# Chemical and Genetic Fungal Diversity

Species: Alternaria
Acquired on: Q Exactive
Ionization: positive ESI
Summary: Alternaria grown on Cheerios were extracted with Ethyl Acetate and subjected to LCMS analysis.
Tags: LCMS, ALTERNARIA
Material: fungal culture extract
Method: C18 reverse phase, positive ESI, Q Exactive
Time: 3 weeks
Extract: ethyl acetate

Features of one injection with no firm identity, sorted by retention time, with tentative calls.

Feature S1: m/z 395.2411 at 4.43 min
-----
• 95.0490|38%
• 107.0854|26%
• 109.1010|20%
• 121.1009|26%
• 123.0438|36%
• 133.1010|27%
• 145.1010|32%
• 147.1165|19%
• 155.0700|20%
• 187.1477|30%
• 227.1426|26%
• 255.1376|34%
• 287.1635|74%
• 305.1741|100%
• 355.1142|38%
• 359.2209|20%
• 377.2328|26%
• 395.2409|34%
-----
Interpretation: Tentative composition C22H35O6+.
Assigned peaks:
  95.0490: C6H7O+
  107.0854: C8H11+
  109.1010: C8H13+
  121.1009: C9H13+
  123.0438: C7H7O2+
  133.1010: C10H13+
  145.1010: C11H13+
  147.1165: C11H15+
  155.0700: C8H11O3+
  187.1477: C14H19+
  305.1741: C18H25O4+ (loss of C4H10O2)
  359.2209: C22H31O4+ (loss of 2 H2O)
  377.2328: C22H33O5+ (loss of H2O)
  395.2409: precursor

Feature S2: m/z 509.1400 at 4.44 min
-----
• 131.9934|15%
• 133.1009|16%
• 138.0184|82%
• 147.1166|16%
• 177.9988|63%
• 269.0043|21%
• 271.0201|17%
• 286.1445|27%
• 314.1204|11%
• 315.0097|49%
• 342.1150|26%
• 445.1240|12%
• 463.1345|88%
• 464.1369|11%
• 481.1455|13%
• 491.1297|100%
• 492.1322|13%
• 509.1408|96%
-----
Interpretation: Likely formula C25H26O10 ([M+Na]+, ion C25H26NaO10+). This scan alone may not settle the call.
Assigned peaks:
  133.1009: C10H13+
  147.1166: C11H15+
  271.0201: C12H8NaO6+
  315.0097: C13H8NaO8+
  445.1240: C24H22NaO7+ (loss of CH2O2 + H2O)
  463.1345: C24H24NaO8+ (loss of CH2O2)
  481.1455: C24H26NaO9+ (loss of CO)
  491.1297: C25H24NaO9+ (loss of H2O)
  509.1408: precursor

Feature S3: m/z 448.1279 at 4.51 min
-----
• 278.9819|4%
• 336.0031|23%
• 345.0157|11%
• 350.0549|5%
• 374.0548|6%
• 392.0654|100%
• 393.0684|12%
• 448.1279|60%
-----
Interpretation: Likely metal adduct ion.

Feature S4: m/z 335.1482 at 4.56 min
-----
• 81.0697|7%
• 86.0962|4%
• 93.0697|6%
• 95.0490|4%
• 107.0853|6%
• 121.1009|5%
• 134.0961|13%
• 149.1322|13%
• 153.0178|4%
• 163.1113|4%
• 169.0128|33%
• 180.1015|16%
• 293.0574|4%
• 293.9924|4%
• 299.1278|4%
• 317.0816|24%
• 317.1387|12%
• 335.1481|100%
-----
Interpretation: Precursor loses H2O to 317.1387, 2 H2O to 299.1278. Small ions: 163.1113 C11H15O+, 149.1322 C11H17+, 134.0961 C9H12N+, 121.1009 C9H13+, 107.0853 C8H11+, 95.0490 C6H7O+, 93.0697 C7H9+, 86.0962 C5H12N+, 81.0697 C6H9+. Formula: undetermined. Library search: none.

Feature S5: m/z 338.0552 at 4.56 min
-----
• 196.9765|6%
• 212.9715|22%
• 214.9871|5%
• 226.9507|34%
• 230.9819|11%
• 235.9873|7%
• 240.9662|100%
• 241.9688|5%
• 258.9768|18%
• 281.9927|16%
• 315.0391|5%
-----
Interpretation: Likely inorganic or metal-containing ion.

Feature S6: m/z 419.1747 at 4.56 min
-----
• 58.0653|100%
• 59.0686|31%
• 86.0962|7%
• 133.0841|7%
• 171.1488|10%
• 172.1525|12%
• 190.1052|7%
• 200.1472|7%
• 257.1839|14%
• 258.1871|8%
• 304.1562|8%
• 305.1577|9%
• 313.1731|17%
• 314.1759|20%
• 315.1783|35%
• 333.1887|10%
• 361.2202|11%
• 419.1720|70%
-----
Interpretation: Small ions: 171.1488 C9H19N2O+, 86.0962 C5H12N+, 58.0653 C3H8N+. Formula: undetermined. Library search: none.

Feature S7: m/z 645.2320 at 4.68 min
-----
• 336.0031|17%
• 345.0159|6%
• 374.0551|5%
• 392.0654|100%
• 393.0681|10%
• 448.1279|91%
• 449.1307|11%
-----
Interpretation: Tentative composition C33H39O13+. What was isolated is the M+2 isotope of that ion.

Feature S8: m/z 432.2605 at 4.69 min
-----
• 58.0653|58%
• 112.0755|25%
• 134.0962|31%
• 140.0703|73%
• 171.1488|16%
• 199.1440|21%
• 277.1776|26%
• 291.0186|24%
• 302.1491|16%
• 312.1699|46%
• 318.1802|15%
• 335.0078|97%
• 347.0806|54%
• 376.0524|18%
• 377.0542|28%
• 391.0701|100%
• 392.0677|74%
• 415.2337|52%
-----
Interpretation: Tentative composition C22H34N5O4+.
